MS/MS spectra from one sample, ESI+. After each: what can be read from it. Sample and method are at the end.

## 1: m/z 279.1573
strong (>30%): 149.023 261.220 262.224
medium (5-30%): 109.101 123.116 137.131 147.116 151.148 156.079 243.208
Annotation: Likely formula C16H22O4 ([M+H]+, ion C16H23O4+). Elutes at 2197 s.

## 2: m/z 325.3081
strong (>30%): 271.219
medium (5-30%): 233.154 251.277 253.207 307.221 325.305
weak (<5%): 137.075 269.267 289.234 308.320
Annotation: Composition C21H41O2+; not identified further. This scan alone may not settle the call. Much of the strong signal is not assigned to this ion. Elutes at 2163 s.

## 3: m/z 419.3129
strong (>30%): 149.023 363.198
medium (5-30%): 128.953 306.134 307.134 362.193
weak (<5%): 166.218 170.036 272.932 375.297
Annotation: Likely formula C26H42O4 ([M+H]+, ion C26H43O4+). Elutes at 2217 s.

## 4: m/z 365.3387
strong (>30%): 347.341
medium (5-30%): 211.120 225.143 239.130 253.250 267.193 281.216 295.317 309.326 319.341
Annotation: Composition C24H45O2+; not identified further. This scan alone may not settle the call. Much of the strong signal is not assigned to this ion. Elutes at 2206 s.

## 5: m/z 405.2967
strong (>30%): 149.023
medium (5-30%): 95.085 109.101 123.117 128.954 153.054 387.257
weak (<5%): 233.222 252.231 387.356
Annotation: Best ion formula, uncertain: C25H41O4+. This scan alone may not settle the call. (p = 0.73). Elutes at 2199 s.
Peaks: 153.054: C8H9O3+ | 149.023: C8H5O3+ | 123.117: C9H15+ | 109.101: C8H13+ | 95.085: C7H11+

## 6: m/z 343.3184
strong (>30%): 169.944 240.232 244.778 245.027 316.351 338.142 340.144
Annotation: Likely formula C21H42O3 ([M+H]+, ion C21H43O3+). Elutes at 2170 s.

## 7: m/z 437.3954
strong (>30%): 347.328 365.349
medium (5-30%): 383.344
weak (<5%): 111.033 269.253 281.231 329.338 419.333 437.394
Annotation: Best ion formula, uncertain: C28H53O3+. This scan alone may not settle the call. Much of the strong signal is not assigned to this ion. Elutes at 2182 s.

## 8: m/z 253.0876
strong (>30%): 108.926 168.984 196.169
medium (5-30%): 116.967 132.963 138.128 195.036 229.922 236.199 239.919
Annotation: No confident match or formula. Elutes at 2206 s.

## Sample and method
Species: Homo sapiens
MS platform: LTQ Orbitrap Velos
This injection: treatment: icMERS-CoV infection; material: Calu-3 2B4 cells; time: 24 hours; method: lipidomics, positive mode
Data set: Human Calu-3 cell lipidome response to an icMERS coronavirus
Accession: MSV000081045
